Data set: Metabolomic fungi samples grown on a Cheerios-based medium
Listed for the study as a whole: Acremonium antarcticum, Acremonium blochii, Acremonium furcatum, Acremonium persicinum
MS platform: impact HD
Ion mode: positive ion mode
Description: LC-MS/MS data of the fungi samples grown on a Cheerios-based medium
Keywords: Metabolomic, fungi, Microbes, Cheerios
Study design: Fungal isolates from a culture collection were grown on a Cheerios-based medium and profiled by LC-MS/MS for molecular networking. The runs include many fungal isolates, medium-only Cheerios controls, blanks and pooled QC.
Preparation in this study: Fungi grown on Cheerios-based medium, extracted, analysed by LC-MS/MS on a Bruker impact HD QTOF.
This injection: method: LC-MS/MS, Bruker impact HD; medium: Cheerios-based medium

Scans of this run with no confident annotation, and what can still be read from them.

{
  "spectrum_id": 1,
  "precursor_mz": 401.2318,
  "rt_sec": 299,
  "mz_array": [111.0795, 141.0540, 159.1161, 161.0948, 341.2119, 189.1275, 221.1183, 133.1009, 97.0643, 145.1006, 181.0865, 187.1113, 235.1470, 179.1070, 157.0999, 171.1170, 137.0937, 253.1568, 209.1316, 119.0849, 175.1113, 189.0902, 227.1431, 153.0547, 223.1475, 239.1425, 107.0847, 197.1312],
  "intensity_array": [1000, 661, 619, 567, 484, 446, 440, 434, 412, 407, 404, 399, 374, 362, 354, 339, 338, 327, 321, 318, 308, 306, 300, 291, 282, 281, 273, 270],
  "ann": ["C7H11O+", "C7H9O3+", "C12H15+", "C11H13O+", "", "C13H17O+", "", "C10H13+", "C6H9O+", "C11H13+", "", "C13H15O+", "C18H19+ (C6H14O5 lost)", "", "C12H13+", "C13H15+", "", "C18H21O+ (C6H12O4 lost)", "C16H17+ (C8H16O5 lost)", "C9H11+", "C12H15O+", "C12H13O2+", "C16H19O+ (C8H14O4 lost)", "C8H9O3+", "C17H19+ (C7H14O5 lost)", "C17H19O+ (C7H14O4 lost)", "C8H11+", "C15H17+"]
}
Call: Ion C24H33O5+, likely [M+H]+ of C24H32O5; structure open.
Structure candidates for C24H32O5 [M+H]+, most likely first: COC(=O)C1C=C2CC(=O)CCC2(C)C2CCC3(C)C(CCC34CCC(=O)O4)C12, p=0.10; CC(=O)C1C(O)C2=CC(=O)CCC2(C)C2CCC3(C)C(CCC34CCC(=O)O4)C12, p=0.05; CC(=O)OCC(=O)C1(O)C(C)CC2C3CCC4=CC(=O)CCC4(C)C3=CCC21C, p=0.03; other, p=0.82

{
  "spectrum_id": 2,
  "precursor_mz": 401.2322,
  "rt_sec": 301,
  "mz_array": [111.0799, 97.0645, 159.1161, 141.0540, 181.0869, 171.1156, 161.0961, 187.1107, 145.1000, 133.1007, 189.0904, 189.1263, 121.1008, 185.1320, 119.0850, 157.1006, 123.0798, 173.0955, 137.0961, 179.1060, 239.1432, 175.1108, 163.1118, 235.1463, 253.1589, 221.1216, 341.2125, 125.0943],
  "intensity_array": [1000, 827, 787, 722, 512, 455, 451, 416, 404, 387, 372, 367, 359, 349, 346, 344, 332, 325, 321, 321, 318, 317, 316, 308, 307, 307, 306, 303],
  "ann": ["C7H11O+", "C6H9O+", "C12H15+", "C7H9O3+", "", "C13H15+", "C11H13O+", "C13H15O+", "C11H13+", "C10H13+", "C12H13O2+", "C13H17O+", "C9H13+", "C14H17+", "C9H11+", "C12H13+", "", "C12H13O+", "C9H13O+", "C11H15O2+", "", "C12H15O+", "C11H15O+", "C18H19+ (C6H14O5 lost)", "", "", "", ""]
}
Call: Ion C24H33O5+, likely [M+H]+ of C24H32O5; structure open.
Structure candidates for C24H32O5 [M+H]+, most likely first: COC(=O)C1C=C2CC(=O)CCC2(C)C2CCC3(C)C(CCC34CCC(=O)O4)C12, p=0.10; CC(=O)C1C(O)C2=CC(=O)CCC2(C)C2CCC3(C)C(CCC34CCC(=O)O4)C12, p=0.05; CC(=O)OCC(=O)C1(O)C(C)CC2C3CCC4=CC(=O)CCC4(C)C3=CCC21C, p=0.03; other, p=0.82

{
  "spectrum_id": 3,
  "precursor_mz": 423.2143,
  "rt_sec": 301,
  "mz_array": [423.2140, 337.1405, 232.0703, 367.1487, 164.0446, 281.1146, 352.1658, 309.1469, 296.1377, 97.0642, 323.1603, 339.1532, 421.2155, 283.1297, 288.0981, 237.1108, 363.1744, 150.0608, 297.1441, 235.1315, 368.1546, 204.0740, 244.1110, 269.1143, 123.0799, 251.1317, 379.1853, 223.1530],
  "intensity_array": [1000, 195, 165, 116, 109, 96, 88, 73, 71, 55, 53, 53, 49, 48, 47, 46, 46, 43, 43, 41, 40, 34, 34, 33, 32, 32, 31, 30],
  "ann": ["precursor", "C19H22NaO4+ (C5H10O lost)", "C11H13NaO4+•", "", "", "C16H18NaO3+ (C8H14O2 lost)", "", "C20H21O3+ (C4H11NaO2 lost)", "C17H21NaO3+•", "C6H9O+", "C19H24NaO3+ (C5H8O2 lost)", "", "", "C16H20NaO3+ (C8H12O2 lost)", "C16H16O5+•", "C13H17O4+ (C11H15NaO lost)", "", "", "C17H22NaO3+ (C7H10O2 lost)", "C14H19O3+ (C10H13NaO2 lost)", "", "C10H13NaO3+•", "", "C15H18NaO3+ (C9H14O2 lost)", "", "", "", "C10H23O5+"]
}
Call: Ion C24H32NaO5+, likely [M+Na]+ of C24H32O5; structure open. This ion alone may not settle the call.

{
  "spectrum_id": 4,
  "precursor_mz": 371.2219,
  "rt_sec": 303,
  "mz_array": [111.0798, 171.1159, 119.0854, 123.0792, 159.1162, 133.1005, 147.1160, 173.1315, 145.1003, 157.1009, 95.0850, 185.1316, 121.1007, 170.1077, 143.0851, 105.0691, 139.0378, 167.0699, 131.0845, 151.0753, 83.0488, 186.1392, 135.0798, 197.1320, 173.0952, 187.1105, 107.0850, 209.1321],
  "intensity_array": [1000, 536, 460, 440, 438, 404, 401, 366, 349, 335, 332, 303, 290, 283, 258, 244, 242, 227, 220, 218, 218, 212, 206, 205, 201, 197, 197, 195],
  "ann": ["C7H11O+", "C13H15+", "C9H11+", "", "C12H15+", "C10H13+", "C11H15+", "C13H17+ (C10H14O4 lost)", "C11H13+", "C12H13+", "C7H11+", "C14H17+ (C9H14O4 lost)", "C9H13+", "C13H14+•", "C11H11+", "C8H9+", "C7H7O3+", "C9H11O3+", "C10H11+", "C9H11O2+", "C5H7O+", "C14H18+•", "C9H11O+", "C15H17+ (C8H14O4 lost)", "C12H13O+ (C11H18O3 lost)", "C13H15O+ (C10H16O3 lost)", "C8H11+", "C16H17+ (C7H14O4 lost)"]
}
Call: Ion C23H31O4+, likely [M+H]+ of C23H30O4; structure open.

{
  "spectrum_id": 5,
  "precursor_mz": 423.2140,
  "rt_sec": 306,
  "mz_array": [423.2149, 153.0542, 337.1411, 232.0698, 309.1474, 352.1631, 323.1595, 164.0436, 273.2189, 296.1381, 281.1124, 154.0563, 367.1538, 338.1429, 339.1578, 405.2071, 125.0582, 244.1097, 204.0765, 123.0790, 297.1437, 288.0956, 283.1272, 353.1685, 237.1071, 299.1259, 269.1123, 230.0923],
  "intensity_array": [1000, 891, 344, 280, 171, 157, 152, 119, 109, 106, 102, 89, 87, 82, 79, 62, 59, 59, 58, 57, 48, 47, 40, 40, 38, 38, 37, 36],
  "ann": ["precursor", "C8H9O3+", "", "C11H13NaO4+•", "C20H21O3+ (C4H11NaO2 lost)", "C20H25NaO4+•", "", "", "", "C17H21NaO3+•", "", "", "", "", "C21H23O4+ (C3H9NaO lost)", "", "C7H9O2+", "", "", "", "", "", "", "", "", "C18H19O4+ (C6H13NaO lost)", "", ""]
}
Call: Ion C24H32NaO5+, likely [M+Na]+ of C24H32O5; structure open. This ion alone may not settle the call.

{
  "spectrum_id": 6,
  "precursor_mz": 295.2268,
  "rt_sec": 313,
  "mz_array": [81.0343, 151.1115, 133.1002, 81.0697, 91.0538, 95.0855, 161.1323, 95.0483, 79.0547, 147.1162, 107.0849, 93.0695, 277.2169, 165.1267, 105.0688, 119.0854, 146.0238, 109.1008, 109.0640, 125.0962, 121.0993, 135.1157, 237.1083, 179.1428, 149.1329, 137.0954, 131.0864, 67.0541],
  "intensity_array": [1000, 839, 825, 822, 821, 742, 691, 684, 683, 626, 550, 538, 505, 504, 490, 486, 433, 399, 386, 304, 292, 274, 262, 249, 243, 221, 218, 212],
  "ann": ["", "C10H15O+ (C8H16O2 lost)", "C10H13+ (C8H18O3 lost)", "C6H9+", "C7H7+", "C7H11+", "C12H17+ (C6H14O3 lost)", "C6H7O+", "C6H7+", "C11H15+ (C7H16O3 lost)", "C8H11+ (C10H20O3 lost)", "C7H9+", "", "C11H17O+ (C7H14O2 lost)", "C8H9+ (C10H22O3 lost)", "C9H11+ (C9H20O3 lost)", "", "C8H13+ (C10H18O3 lost)", "C7H9O+ (C11H22O2 lost)", "C8H13O+ (C10H18O2 lost)", "", "C10H15+ (C8H16O3 lost)", "", "C12H19O+ (C6H12O2 lost)", "C11H17+ (C7H14O3 lost)", "C9H13O+ (C9H18O2 lost)", "", "C5H7+"]
}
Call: The ion is C18H31O3+. Class: Fatty Acyls.

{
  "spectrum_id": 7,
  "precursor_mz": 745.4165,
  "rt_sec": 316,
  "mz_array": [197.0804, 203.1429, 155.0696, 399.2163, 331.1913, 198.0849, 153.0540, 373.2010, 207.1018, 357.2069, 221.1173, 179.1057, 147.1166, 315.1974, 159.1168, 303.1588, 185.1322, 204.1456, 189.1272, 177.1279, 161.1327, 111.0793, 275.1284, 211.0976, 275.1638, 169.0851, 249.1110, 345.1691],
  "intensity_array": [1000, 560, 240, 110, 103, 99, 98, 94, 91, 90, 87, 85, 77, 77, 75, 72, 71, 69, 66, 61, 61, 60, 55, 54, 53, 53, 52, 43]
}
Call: Small ions: 155.0696 C8H11O3+, 153.0540 C8H9O3+, 147.1166 C11H15+.

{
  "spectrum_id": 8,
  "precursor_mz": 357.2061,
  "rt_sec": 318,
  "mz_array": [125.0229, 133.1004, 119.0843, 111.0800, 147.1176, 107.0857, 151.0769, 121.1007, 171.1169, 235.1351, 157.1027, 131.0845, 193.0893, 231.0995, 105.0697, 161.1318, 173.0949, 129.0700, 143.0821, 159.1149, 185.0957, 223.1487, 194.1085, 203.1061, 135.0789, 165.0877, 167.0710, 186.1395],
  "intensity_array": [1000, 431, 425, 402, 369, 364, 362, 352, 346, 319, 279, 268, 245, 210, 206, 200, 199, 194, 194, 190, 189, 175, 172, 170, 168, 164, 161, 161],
  "ann": ["C6H5O3+", "C10H13+", "C9H11+", "C7H11O+", "", "C8H11+", "", "C9H13+", "C13H15+ (C9H14O4 lost)", "", "", "C10H11+", "", "", "C8H9+", "C12H17+ (C10H12O4 lost)", "C12H13O+ (C10H16O3 lost)", "C10H9+", "", "", "C13H13O+ (C9H16O3 lost)", "", "C15H14+•", "C13H15O2+ (C9H14O2 lost)", "C9H11O+", "", "", "C14H18+•"]
}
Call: Best ion formula, uncertain: C22H29O4+.

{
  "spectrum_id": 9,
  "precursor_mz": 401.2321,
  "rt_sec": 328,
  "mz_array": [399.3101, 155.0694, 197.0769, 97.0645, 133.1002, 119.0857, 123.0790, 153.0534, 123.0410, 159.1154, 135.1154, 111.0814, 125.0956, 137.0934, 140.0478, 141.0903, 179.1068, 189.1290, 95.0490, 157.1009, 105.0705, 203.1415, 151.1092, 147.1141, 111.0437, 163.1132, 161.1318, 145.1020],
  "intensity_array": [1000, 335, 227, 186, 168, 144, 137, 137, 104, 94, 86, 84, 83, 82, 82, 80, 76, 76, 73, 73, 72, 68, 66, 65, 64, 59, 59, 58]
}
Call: Best ion formula, uncertain: C24H33O5+.

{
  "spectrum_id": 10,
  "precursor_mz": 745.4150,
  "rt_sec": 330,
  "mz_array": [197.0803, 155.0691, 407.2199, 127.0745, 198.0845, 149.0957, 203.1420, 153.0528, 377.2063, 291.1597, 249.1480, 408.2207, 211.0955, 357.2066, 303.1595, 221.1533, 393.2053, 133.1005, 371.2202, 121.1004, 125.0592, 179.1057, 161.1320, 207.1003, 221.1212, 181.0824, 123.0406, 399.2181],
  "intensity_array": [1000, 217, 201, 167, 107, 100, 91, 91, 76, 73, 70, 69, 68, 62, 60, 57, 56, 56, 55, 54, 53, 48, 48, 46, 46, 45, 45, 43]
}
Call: Small ions: 149.0957 C10H13O+, 133.1005 C10H13+, 127.0745 C7H11O2+, 125.0592 C7H9O2+, 121.1004 C9H13+.

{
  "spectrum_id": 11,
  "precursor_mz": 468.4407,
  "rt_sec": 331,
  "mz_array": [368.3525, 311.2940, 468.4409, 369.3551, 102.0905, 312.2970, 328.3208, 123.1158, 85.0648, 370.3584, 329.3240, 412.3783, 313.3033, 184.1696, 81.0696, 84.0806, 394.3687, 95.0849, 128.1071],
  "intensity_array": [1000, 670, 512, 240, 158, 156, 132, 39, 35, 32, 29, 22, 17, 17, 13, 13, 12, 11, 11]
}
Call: The ion is C29H58NO3+.

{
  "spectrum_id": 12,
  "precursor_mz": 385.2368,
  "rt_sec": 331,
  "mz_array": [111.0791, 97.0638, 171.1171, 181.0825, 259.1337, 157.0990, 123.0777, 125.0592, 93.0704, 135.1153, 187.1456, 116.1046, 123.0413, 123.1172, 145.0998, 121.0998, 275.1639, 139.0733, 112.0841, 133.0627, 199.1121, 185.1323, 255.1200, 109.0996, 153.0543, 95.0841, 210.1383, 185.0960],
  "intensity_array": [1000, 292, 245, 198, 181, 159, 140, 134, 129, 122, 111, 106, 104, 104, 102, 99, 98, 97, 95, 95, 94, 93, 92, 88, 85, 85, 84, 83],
  "ann": ["C7H11O+", "C6H9O+", "C13H15+", "", "", "", "", "C7H9O2+", "C7H9+", "", "", "", "", "C9H15+", "C11H13+", "C9H13+", "C17H23O3+ (C7H10O lost)", "", "", "", "", "C14H17+", "", "", "C8H9O3+", "", "", "C13H13O+"]
}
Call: Best ion formula, uncertain: C24H33O4+. This scan alone may not settle the call.
Structure candidates for C24H32O4 [M+H]+, most likely first: Etynodiol diacetate, C#CC1(OC(C)=O)CCC2C3CCC4=CC(OC(C)=O)CCC4C3CCC21C, p=0.24; Megestrol acetate, CC(=O)OC1(C(C)=O)CCC2C3C=C(C)C4=CC(=O)CCC4(C)C3CCC21C, p=0.05; Scillarenin, CC12CCC(O)C=C1CCC1C2CCC2(C)C(c3ccc(=O)oc3)CCC12O, p=0.04; other, p=0.67

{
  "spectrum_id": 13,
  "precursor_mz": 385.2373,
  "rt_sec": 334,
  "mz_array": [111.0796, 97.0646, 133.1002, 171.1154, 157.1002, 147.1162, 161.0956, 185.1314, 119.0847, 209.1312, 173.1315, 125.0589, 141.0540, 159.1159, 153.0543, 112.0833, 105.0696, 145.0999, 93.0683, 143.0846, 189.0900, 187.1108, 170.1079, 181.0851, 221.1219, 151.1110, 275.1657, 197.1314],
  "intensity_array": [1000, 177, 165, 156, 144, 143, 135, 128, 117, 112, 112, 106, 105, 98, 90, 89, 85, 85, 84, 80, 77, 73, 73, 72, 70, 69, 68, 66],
  "ann": ["C7H11O+", "C6H9O+", "C10H13+", "C13H15+", "C12H13+", "C11H15+", "C11H13O+", "C14H17+", "C9H11+", "C16H17+ (C8H16O4 lost)", "C13H17+", "C7H9O2+", "C7H9O3+", "C12H15+", "C8H9O3+", "", "C8H9+", "C11H13+", "", "C11H11+", "C12H13O2+ (C12H20O2 lost)", "C13H15O+ (C11H18O3 lost)", "", "C10H13O3+", "", "C10H15O+", "", "C15H17+ (C9H16O4 lost)"]
}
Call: Best ion formula, uncertain: C24H33O4+.
Structure candidates for C24H32O4 [M+H]+, most likely first: Etynodiol diacetate, C#CC1(OC(C)=O)CCC2C3CCC4=CC(OC(C)=O)CCC4C3CCC21C, p=0.34; Megestrol acetate, CC(=O)OC1(C(C)=O)CCC2C3C=C(C)C4=CC(=O)CCC4(C)C3CCC21C, p=0.08; Scillarenin, CC12CCC(O)C=C1CCC1C2CCC2(C)C(c3ccc(=O)oc3)CCC12O, p=0.05; other, p=0.53

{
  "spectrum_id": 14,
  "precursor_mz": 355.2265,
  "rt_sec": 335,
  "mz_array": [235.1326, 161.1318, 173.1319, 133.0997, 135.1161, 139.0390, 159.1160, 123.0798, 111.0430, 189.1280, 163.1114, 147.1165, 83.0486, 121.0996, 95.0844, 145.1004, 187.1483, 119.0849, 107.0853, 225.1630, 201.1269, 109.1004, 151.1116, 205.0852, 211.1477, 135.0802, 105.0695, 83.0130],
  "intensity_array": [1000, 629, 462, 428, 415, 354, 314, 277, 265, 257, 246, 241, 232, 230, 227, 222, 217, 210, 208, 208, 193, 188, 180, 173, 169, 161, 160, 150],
  "ann": ["C14H19O3+ (C9H12 lost)", "C12H17+ (C11H14O3 lost)", "C13H17+ (C10H14O3 lost)", "C10H13+", "C10H15+", "C7H7O3+", "C12H15+ (C11H16O3 lost)", "", "C6H7O2+", "", "C11H15O+ (C12H16O2 lost)", "C11H15+", "C5H7O+", "", "C7H11+", "C11H13+", "C14H19+ (C9H12O3 lost)", "C9H11+", "C8H11+", "C17H21+ (C6H10O3 lost)", "C14H17O+ (C9H14O2 lost)", "C8H13+", "C10H15O+", "C12H13O3+ (C11H18 lost)", "C16H19+ (C7H12O3 lost)", "C9H11O+", "C8H9+", "C4H3O2+"]
}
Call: Best ion formula, uncertain: C23H31O3+.

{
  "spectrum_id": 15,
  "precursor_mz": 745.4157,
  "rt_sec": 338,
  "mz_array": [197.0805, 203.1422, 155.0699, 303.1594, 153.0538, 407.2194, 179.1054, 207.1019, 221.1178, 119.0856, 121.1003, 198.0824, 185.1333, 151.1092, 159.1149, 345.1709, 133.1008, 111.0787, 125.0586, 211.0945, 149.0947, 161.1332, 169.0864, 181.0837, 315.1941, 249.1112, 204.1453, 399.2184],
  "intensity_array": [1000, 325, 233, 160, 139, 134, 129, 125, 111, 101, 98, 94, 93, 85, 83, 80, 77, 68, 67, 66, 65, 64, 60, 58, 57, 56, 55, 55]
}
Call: Small ions: 155.0699 C8H11O3+, 153.0538 C8H9O3+, 133.1008 C10H13+, 121.1003 C9H13+.

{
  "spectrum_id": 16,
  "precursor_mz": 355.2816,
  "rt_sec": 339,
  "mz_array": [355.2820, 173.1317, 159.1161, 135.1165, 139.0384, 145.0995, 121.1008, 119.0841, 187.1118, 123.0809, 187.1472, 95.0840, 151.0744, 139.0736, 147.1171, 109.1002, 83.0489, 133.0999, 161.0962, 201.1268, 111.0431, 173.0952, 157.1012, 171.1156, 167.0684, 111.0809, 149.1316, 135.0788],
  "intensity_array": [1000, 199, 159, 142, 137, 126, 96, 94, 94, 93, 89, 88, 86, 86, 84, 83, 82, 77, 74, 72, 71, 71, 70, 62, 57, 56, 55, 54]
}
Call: Small ions: 149.1316 C11H17+, 139.0384 C7H7O3+, 135.1165 C10H15+, 121.1008 C9H13+, 83.0489 C5H7O+.

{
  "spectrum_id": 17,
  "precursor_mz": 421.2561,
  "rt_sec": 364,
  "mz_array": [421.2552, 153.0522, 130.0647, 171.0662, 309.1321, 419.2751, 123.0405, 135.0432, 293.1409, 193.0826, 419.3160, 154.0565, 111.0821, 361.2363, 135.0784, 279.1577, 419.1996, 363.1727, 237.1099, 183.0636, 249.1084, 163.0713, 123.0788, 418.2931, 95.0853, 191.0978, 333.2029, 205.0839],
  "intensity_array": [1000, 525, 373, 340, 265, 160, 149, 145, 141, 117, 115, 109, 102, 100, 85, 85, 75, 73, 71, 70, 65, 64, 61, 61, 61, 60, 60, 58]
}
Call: Best ion formula, uncertain: C22H38NaO6+. This scan alone may not settle the call.

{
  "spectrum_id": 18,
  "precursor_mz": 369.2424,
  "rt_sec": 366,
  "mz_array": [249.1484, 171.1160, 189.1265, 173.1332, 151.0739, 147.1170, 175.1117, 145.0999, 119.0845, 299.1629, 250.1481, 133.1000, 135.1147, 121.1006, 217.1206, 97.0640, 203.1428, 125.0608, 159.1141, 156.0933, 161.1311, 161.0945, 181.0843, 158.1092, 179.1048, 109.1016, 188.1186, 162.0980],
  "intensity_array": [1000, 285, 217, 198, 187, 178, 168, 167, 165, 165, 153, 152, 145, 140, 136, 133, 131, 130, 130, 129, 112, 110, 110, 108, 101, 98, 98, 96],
  "ann": ["C15H21O3+ (C9H12 lost)", "C13H15+ (C11H18O3 lost)", "C13H17O+ (C11H16O2 lost)", "", "C9H11O2+", "C11H15+", "C12H15O+ (C12H18O2 lost)", "C11H13+", "C9H11+", "C19H23O3+ (C5H10 lost)", "", "C10H13+", "", "C9H13+", "C14H17O2+ (C10H16O lost)", "C6H9O+", "C14H19O+ (C10H14O2 lost)", "", "", "C12H12+•", "C12H17+", "", "C10H13O3+ (C14H20 lost)", "C12H14+•", "", "C8H13+", "", ""]
}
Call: Best ion formula, uncertain: C24H33O3+.

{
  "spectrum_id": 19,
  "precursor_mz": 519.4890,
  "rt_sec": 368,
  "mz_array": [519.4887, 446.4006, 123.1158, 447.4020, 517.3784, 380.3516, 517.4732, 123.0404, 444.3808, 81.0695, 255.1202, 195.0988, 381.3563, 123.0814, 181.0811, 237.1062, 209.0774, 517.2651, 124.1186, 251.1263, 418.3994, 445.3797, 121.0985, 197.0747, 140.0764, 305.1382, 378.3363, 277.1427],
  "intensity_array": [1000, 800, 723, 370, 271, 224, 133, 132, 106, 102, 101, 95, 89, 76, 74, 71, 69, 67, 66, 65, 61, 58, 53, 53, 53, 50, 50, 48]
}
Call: Best ion formula, uncertain: C33H63N2O2+. This scan alone may not settle the call.
